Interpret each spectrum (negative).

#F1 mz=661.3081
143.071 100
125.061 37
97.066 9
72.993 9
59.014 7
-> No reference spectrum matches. No confident formula. Low-mass fragments fit 143.071 C7H11O3-, 125.061 C7H9O2-, 97.066 C6H9O-. Energy setting: 27.5.

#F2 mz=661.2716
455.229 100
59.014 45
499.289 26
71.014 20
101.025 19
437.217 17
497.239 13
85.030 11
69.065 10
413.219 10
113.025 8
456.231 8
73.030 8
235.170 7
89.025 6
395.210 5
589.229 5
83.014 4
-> Likely formula C30H46O16 ([M-H]-, ion C30H45O16-). (p = 0.81). Energy setting: 27.5.

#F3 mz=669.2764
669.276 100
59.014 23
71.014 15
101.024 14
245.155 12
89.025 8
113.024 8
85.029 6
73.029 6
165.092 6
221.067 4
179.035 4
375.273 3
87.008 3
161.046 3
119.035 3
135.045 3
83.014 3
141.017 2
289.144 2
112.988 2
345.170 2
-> Likely formula C32H46O15 ([M-H]-, ion C32H45O15-). (p = 0.81). Energy setting: 27.5.

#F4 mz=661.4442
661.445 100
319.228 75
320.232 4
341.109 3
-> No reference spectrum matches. Ranked ion formulas (unconfirmed): C37H61N2O8- (95% of fragment height). The first would be C37H62N2O8 as [M-H]-. Energy setting: 27.5.

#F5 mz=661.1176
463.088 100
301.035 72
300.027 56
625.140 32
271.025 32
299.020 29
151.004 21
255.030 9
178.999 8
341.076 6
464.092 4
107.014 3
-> Likely Quercetin-3,4'-O-di-beta-glucoside, O=c1c(OC2OC(CO)C(O)C(O)C2O)c(-c2ccc(OC3OC(CO)C(O)C(O)C3O)c(O)c2)oc2cc(O)cc(O)c12 or a close isomer (C27H30O17, [M+Cl]-). Likely class: Flavonoids. (p = 0.82). Energy setting: 27.5.
Structure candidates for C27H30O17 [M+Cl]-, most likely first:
  Quercetin-3,4'-O-di-beta-glucoside, O=c1c(OC2OC(CO)C(O)C(O)C2O)c(-c2ccc(OC3OC(CO)C(O)C(O)C3O)c(O)c2)oc2cc(O)cc(O)c12, p=0.22
  q-Gal-glu, O=c1c(OC2OC(CO)C(O)C(O)C2O)c(-c2ccc(O)c(O)c2)oc2cc(OC3OC(CO)C(O)C(O)C3O)cc(O)c12, p=0.16
  O=c1c(OC2OC(CO)C(O)C(O)C2O)c(-c2ccc(O)c(OC3OC(CO)C(O)C(O)C3O)c2)oc2cc(O)cc(O)c12, p=0.10
  O=c1c(OC2OC(CO)C(O)C(O)C2O)c(-c2ccc(OC3OC(O)C(O)C(O)C3CO)c(O)c2)oc2cc(O)cc(O)c12, p=0.03
  not listed, p=0.49

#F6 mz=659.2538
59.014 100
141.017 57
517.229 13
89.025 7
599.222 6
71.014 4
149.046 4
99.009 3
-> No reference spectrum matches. No confident formula. Low-mass fragments fit 89.025 C3H5O3-, 59.014 C2H3O2-. Energy setting: 27.5.

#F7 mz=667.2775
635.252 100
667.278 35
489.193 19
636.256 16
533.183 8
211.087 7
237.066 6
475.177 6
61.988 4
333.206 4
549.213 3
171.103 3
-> Best ion formula, uncertain: C37H39N4O8-. (p = 0.51). Energy setting: 27.5.

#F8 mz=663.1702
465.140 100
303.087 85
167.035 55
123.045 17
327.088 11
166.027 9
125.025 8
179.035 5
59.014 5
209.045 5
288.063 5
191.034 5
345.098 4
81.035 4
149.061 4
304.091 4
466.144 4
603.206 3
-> Best ion formula, uncertain: C28H36ClO16-. (p = 0.58). Energy setting: 27.5.

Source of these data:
Species named by the depositors: Sagittaria trifolia
Instrument: Q Exactive
Data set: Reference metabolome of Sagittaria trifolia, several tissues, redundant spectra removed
